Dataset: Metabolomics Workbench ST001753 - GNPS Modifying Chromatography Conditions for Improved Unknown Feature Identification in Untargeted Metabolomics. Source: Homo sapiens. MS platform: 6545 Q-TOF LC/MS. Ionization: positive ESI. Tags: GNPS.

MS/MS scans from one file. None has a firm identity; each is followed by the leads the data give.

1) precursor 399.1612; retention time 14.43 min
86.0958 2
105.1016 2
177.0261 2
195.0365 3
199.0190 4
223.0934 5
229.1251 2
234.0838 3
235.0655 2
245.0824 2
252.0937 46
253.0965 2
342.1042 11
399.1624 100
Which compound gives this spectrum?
Unknown.

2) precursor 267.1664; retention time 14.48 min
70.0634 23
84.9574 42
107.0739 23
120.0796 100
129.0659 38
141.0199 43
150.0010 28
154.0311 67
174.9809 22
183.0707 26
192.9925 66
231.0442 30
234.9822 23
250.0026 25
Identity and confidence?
Unassigned.

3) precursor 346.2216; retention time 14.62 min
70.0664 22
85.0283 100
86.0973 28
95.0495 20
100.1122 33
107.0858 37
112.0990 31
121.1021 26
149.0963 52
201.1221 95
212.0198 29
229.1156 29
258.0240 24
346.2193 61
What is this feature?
Low-mass fragments fit 121.1021 C9H13+, 107.0858 C8H11+, 100.1122 C6H14N+, 86.0973 C5H12N+, 85.0283 C4H5O2+.

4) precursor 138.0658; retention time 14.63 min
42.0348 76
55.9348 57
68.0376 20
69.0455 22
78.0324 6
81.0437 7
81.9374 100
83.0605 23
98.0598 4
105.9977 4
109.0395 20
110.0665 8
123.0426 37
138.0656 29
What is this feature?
Likely formula C6H7N3O ([M+H]+, ion C6H8N3O+).
Annotated peaks: 42.0348 C2H4N+ loss of C4H4N2O | 69.0455 C3H5N2+ loss of C3H3NO | 78.0324 C5H4N+ loss of CH4N2O | 81.0437 C4H5N2+ loss of C2H3NO | 83.0605 C4H7N2+ loss of C2HNO | 98.0598 C5H8NO+ loss of CN2 | 109.0395 C5H5N2O+ loss of CH3N | 123.0426 C5H5N3O+• | 138.0656 C6H8N3O+ precursor

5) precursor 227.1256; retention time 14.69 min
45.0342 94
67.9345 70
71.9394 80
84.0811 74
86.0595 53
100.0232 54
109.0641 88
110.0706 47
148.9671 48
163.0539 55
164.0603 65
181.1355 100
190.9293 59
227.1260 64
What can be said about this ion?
Low-mass fragments fit 84.0811 C5H10N+, 45.0342 C2H5O+.

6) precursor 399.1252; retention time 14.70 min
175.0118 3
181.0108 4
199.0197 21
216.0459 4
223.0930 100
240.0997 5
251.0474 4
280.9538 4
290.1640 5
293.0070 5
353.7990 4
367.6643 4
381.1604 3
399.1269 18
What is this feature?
Best ion formula, uncertain: C16H24NaO10+.
Annotated peaks: 199.0197 C6H8NaO6+ | 223.0930 C10H16NaO4+ | 399.1269 C16H24NaO10+ precursor

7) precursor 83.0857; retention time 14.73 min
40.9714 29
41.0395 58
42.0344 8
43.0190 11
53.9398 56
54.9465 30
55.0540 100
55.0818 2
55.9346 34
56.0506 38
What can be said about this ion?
Best ion formula, uncertain: C6H11+. This spectrum alone may not be enough to confirm it.

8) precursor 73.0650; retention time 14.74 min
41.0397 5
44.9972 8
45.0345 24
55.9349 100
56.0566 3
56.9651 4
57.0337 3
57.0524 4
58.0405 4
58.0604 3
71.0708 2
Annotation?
Likely formula C4H8O ([M+H]+, ion C4H9O+).
